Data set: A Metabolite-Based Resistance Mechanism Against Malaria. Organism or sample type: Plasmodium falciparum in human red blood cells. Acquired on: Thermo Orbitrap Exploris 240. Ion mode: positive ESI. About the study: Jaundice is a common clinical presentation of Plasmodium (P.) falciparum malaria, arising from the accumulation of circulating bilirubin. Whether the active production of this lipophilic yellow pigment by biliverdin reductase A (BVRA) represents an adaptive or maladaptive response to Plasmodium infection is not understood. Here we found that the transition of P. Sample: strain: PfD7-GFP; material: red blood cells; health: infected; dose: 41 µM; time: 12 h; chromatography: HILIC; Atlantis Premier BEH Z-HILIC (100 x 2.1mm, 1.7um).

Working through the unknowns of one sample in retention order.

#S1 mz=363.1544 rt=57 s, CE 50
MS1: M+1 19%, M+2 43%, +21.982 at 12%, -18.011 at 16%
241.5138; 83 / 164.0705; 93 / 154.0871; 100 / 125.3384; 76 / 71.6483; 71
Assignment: Tentative composition C18H23N2O6+. Another ion of the same compound would help confirm this. Some main peaks are unassigned, so the spectrum may be mixed.

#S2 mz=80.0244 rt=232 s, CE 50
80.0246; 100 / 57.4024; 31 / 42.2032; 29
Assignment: The ion is C2H7OS+. The selected precursor is its M+1 isotope peak. The spectrum may be mixed.

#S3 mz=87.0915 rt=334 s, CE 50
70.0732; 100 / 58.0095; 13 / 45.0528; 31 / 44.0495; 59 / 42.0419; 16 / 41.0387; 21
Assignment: The ion at 44.0495 would be the monomer if this is a proton-bound dimer. Small ions: 44.0495 C2H6N+, 41.0387 C3H5+. The spectrum may be mixed.

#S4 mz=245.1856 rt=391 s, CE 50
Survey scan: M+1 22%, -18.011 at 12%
231.2895; 30 / 114.0917; 100 "C6H12NO+ loss of C6H13NO2" / 95.0696; 31 / 78.0703; 27
Assignment: Tentative composition C12H25N2O3+.
Ranked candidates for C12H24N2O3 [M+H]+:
  N-(6-aminohexanoyl)-6-aminohexanoic acid, NCCCCCC(=O)NCCCCCC(=O)O 0.15
  not listed 0.85

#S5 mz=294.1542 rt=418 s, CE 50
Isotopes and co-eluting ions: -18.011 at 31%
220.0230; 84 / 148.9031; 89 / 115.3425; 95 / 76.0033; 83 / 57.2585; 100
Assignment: Tentative composition C12H24NO7+. Some main peaks are unassigned, so the spectrum may be mixed.

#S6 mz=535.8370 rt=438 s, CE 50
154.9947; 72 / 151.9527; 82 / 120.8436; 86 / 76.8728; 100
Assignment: Likely inorganic or metal-containing ion.

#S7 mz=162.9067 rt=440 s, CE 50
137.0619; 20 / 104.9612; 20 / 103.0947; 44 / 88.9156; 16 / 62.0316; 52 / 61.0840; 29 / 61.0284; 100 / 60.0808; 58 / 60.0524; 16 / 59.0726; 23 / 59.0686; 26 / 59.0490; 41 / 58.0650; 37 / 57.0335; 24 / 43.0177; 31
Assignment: Unknown. The spectrum may be mixed.

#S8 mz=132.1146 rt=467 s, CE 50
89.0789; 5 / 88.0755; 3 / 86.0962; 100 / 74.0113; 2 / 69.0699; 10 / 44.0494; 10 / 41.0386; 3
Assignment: Small ions: 86.0962 C5H12N+, 44.0494 C2H6N+. Commonly read as 86.0962 (leucine or isoleucine immonium), though other structures fit. The spectrum may be mixed.
